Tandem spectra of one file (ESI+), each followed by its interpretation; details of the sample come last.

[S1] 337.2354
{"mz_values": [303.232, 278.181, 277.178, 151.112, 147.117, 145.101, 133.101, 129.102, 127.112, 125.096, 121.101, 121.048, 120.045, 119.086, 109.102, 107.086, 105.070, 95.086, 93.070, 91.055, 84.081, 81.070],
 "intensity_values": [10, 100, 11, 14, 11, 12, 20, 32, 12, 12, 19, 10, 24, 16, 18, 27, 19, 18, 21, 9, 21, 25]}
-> Low-mass fragments fit 147.117 C11H15+, 145.101 C11H13+, 133.101 C10H13+, 129.102 C6H13N2O+, 127.112 C8H15O+, 125.096 C8H13O+, 121.101 C9H13+, 119.086 C9H11+, 109.102 C8H13+, 107.086 C8H11+, 105.070 C8H9+, 95.086 C7H11+, 93.070 C7H9+, 91.055 C7H7+, 84.081 C5H10N+. No formula scored well. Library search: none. Elutes at 570 s.

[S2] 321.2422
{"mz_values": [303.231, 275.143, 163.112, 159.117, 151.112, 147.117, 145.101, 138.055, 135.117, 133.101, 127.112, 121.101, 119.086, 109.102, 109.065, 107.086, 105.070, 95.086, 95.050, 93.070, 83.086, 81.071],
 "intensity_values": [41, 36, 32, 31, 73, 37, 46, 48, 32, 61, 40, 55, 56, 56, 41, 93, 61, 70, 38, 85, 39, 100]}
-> Likely formula C20H32O3 ([M+H]+, ion C20H33O3+). Elutes at 579 s.
Peaks: m/z 163.112 C11H15O+ | m/z 159.117 C12H15+ | m/z 151.112 C10H15O+ | m/z 147.117 C11H15+ | m/z 145.101 C11H13+ | m/z 135.117 C10H15+ | m/z 133.101 C10H13+ | m/z 127.112 C8H15O+ | m/z 121.101 C9H13+ | m/z 119.086 C9H11+ | m/z 109.102 C8H13+ | m/z 109.065 C7H9O+ | m/z 107.086 C8H11+ | m/z 105.070 C8H9+ | m/z 95.086 C7H11+ | m/z 95.050 C6H7O+ | m/z 93.070 C7H9+ | m/z 83.086 C6H11+ | m/z 81.071 C6H9+

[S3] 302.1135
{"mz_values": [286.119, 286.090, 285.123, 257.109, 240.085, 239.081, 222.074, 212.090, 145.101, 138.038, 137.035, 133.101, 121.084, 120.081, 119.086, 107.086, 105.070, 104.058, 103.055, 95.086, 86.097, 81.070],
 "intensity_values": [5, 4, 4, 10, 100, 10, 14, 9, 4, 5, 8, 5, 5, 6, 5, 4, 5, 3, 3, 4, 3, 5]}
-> Low-mass fragments fit 120.081 C8H10N+, 119.086 C9H11+. No formula scored well. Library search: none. Elutes at 570 s.

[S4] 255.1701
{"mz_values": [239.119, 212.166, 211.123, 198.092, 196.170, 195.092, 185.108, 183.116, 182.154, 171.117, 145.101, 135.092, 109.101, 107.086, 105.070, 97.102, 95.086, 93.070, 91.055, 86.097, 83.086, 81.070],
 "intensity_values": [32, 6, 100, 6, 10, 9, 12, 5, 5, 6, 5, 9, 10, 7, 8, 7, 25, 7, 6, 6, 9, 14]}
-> Best ion formula, uncertain: C13H23N2O3+. Another ion of the same compound would help confirm this. Some main peaks are unassigned, so the spectrum may be mixed. Elutes at 579 s.

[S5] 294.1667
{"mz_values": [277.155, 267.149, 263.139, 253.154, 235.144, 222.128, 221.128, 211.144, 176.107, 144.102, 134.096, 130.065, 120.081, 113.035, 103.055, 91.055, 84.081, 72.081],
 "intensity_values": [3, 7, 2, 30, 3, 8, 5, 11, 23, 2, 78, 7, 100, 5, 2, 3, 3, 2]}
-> No formula scored well. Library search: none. Elutes at 571 s.

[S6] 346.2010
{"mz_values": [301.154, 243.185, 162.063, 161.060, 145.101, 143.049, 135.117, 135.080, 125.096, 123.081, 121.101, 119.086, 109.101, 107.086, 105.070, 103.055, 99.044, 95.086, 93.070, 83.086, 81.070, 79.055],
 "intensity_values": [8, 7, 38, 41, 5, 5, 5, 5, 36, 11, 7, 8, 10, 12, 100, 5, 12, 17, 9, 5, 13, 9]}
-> Best ion formula, uncertain: C20H28NO4+. Elutes at 580 s.
Peaks: m/z 161.060 C10H9O2+ | m/z 145.101 C11H13+ | m/z 143.049 C10H7O+ | m/z 135.117 C10H15+ | m/z 135.080 C9H11O+ | m/z 125.096 C8H13O+ | m/z 123.081 C8H11O+ | m/z 121.101 C9H13+ | m/z 119.086 C9H11+ | m/z 109.101 C8H13+ | m/z 107.086 C8H11+ | m/z 105.070 C8H9+ | m/z 103.055 C8H7+ | m/z 99.044 C5H7O2+ | m/z 95.086 C7H11+ | m/z 93.070 C7H9+ | m/z 83.086 C6H11+ | m/z 81.070 C6H9+ | m/z 79.055 C6H7+

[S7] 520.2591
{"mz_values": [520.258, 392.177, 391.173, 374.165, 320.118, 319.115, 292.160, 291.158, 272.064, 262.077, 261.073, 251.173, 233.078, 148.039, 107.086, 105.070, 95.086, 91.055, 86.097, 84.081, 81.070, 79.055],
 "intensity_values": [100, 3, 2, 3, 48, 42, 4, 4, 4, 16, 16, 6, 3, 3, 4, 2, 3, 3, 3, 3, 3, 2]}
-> Low-mass fragments fit 107.086 C8H11+, 95.086 C7H11+, 91.055 C7H7+, 86.097 C5H12N+, 81.070 C6H9+. No formula scored well. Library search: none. Elutes at 580 s.

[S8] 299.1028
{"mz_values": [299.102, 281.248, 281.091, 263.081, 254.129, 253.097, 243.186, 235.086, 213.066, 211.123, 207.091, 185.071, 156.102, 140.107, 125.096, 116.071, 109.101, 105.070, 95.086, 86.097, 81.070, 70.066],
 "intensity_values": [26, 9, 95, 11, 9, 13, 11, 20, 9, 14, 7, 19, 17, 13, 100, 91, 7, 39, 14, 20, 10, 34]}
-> Likely formula C16H14N2O4 ([M+H]+, ion C16H15N2O4+). Elutes at 568 s.

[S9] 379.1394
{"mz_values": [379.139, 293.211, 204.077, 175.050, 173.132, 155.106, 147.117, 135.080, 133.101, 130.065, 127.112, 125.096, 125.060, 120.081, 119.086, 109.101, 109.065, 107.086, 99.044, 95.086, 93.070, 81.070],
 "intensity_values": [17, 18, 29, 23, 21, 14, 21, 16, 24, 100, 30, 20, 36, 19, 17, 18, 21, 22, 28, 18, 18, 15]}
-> Low-mass fragments fit 173.132 C13H17+, 155.106 C9H15O2+, 147.117 C11H15+, 135.080 C9H11O+, 133.101 C10H13+, 130.065 C9H8N+, 127.112 C8H15O+, 125.096 C8H13O+, 125.060 C7H9O2+, 120.081 C8H10N+, 119.086 C9H11+, 109.101 C8H13+, 109.065 C7H9O+, 107.086 C8H11+, 99.044 C5H7O2+, 95.086 C7H11+, 93.070 C7H9+, 81.070 C6H9+. No formula scored well. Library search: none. Elutes at 577 s.

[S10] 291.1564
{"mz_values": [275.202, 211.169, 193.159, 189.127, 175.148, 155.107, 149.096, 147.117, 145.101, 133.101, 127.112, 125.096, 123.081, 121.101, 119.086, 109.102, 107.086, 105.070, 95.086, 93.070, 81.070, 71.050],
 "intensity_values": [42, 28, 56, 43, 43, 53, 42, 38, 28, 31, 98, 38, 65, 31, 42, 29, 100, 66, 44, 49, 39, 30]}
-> Low-mass fragments fit 155.107 C9H15O2+, 149.096 C10H13O+, 147.117 C11H15+, 133.101 C10H13+, 127.112 C8H15O+, 125.096 C8H13O+, 123.081 C8H11O+, 121.101 C9H13+, 119.086 C9H11+, 109.102 C8H13+, 107.086 C8H11+, 105.070 C8H9+, 95.086 C7H11+, 93.070 C7H9+, 81.070 C6H9+. No formula scored well. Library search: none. Elutes at 579 s.

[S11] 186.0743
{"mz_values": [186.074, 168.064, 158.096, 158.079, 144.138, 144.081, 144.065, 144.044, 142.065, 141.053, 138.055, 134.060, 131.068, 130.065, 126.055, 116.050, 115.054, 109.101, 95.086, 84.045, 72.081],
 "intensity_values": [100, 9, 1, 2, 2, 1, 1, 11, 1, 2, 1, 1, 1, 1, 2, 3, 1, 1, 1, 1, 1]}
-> Mass differences fit H2O to 168.064, CO to 158.079, CH3NO to 141.053. Low-mass fragments fit 144.065 C6H10NO3+, 138.055 C7H8NO2+, 126.055 C6H8NO2+. No formula scored well. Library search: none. Elutes at 576 s.

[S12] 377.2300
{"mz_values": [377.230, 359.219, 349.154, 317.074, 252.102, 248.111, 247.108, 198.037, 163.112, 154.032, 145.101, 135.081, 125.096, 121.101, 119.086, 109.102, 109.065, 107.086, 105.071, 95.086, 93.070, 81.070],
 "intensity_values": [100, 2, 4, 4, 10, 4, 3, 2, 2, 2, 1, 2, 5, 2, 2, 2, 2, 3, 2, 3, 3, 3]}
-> Low-mass fragments fit 163.112 C11H15O+, 145.101 C11H13+, 135.081 C9H11O+, 125.096 C8H13O+, 121.101 C9H13+, 119.086 C9H11+, 109.102 C8H13+, 109.065 C7H9O+, 107.086 C8H11+, 95.086 C7H11+, 93.070 C7H9+, 81.070 C6H9+. No formula scored well. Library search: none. Elutes at 573 s.

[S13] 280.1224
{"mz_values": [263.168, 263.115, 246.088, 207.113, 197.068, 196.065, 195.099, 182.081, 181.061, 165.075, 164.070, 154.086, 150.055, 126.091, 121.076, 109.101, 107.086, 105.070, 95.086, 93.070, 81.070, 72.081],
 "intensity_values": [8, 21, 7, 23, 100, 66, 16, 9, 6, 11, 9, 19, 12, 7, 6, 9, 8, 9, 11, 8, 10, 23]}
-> Best ion formula, uncertain: C12H18N5OS+. This spectrum alone may not be enough to confirm it. Elutes at 576 s.

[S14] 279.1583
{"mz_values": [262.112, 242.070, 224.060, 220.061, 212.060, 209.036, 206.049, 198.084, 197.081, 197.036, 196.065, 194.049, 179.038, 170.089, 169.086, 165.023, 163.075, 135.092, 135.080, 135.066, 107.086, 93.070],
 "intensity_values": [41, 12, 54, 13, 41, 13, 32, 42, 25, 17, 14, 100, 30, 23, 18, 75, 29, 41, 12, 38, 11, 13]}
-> The ion is C16H23O4+. A better scan would help confirm this. Some main peaks are unassigned, so the spectrum may be mixed. Elutes at 569 s.

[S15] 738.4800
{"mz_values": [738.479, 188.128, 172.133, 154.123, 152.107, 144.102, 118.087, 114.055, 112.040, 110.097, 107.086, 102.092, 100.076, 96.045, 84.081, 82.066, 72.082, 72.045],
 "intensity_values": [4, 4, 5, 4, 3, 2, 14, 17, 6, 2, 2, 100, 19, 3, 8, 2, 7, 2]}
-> Low-mass fragments fit 118.087 C5H12NO2+, 114.055 C5H8NO2+, 112.040 C5H6NO2+, 102.092 C5H12NO+, 100.076 C5H10NO+, 84.081 C5H10N+. Candidate ion formulas, none certain: C40H68NO11+, score 0.19. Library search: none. Elutes at 571 s.

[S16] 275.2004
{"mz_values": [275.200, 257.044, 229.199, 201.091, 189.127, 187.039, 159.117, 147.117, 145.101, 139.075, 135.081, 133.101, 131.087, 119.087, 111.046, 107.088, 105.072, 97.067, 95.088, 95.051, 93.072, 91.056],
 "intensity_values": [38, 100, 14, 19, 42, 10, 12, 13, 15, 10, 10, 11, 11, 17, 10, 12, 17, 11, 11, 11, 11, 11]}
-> Best ion formula, uncertain: C18H27O2+. Some main peaks are unassigned, so the spectrum may be mixed. Elutes at 578 s.

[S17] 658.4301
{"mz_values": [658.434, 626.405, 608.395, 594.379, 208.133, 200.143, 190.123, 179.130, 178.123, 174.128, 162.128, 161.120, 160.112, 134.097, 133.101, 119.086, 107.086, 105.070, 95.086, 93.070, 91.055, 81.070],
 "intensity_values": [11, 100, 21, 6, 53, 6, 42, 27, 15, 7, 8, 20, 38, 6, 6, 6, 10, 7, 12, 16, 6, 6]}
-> Mass differences fit CH4O to 626.405. Low-mass fragments fit 174.128 C12H16N+, 162.128 C11H16N+, 160.112 C11H14N+, 134.097 C9H12N+, 133.101 C10H13+, 119.086 C9H11+, 107.086 C8H11+, 105.070 C8H9+, 95.086 C7H11+, 93.070 C7H9+, 91.055 C7H7+. Candidate ion formulas, none certain: C38H60NO8+, score 0.25. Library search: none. Elutes at 570 s.

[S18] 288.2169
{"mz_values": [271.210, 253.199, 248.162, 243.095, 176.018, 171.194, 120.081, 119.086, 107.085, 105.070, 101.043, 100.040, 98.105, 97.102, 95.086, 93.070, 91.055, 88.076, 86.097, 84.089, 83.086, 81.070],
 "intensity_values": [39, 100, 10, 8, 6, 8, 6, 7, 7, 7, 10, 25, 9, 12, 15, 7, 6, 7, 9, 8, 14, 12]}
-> Best ion formula, uncertain: C15H30NO4+. Some main peaks are unassigned, so the spectrum may be mixed. Elutes at 581 s.

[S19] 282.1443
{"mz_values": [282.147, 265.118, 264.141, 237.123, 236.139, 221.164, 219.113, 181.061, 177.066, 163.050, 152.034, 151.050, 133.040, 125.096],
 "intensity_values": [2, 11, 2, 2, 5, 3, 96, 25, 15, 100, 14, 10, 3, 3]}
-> Likely formula C13H19N3O4 ([M+H]+, ion C13H20N3O4+). Class: Carboxylic acids and derivatives. Elutes at 567 s.
Peaks: m/z 282.147 C13H20N3O4+ (precursor) | m/z 265.118 C13H17N2O4+ (NH3 lost) | m/z 236.139 C12H18N3O2+ (CH2O2 lost) | m/z 219.113 C12H15N2O2+ (CH5NO2 lost) | m/z 181.061 C8H9N2O3+ | m/z 177.066 C9H9N2O2+ | m/z 163.050 C8H7N2O2+ | m/z 152.034 C7H6NO3+ | m/z 151.050 C7H7N2O2+

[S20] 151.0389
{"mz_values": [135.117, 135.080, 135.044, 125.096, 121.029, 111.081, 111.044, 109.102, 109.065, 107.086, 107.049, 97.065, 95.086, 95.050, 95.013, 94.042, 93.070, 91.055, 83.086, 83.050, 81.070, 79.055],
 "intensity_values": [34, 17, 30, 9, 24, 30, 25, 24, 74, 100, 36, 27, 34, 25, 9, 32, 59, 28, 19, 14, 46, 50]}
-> Best ion formula, uncertain: C8H7O3+. Some main peaks are unassigned, so the spectrum may be mixed. Elutes at 569 s.

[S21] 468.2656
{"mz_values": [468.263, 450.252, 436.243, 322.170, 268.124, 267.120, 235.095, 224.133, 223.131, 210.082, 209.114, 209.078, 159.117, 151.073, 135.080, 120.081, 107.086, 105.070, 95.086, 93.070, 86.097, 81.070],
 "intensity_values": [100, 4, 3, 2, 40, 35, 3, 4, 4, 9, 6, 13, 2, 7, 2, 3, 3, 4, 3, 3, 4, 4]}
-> Low-mass fragments fit 159.117 C12H15+, 135.080 C9H11O+, 120.081 C8H10N+, 107.086 C8H11+, 105.070 C8H9+, 95.086 C7H11+, 93.070 C7H9+, 86.097 C5H12N+, 81.070 C6H9+. No formula scored well. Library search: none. Elutes at 574 s.

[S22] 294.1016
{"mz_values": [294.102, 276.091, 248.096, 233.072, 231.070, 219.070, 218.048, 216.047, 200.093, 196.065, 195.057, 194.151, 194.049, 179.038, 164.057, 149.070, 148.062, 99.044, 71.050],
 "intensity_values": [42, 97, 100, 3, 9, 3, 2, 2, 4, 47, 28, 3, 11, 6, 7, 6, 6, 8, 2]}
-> Likely formula C12H15N5O2S ([M+H]+, ion C12H16N5O2S+). Elutes at 576 s.
Ranked candidates for C12H15N5O2S [M+H]+: CSc1nc(NCC=C(C)C(=O)O)c2ncn(C)c2n1 (in silico), p=0.15 | other, p=0.85
Peaks: m/z 294.102 C12H16N5O2S+ (precursor) | m/z 276.091 C12H14N5OS+ (H2O lost) | m/z 248.096 C11H14N5S+ (CH2O2 lost) | m/z 231.070 C11H11N4S+ (CH5NO2 lost) | m/z 196.065 C7H10N5S+ (C5H6O2 lost) | m/z 195.057 C7H9N5S+• | m/z 194.049 C7H8N5S+ | m/z 179.038 C7H7N4S+ | m/z 164.057 C6H6N5O+ | m/z 148.062 C6H6N5+ | m/z 99.044 C5H7O2+

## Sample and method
Sample origin: Streptomyces scabiei
Acquired on: Q Exactive
Sample metadata: medium: modified MYM agar; extract: ethyl acetate; strain: 87.22; genotype: wild type
Data set: Streptomyces scabiei 87.22 MYMm/YMSm/OBA positive and negative ionization mode
Keywords: plant pathogen Streptomyces scabiei
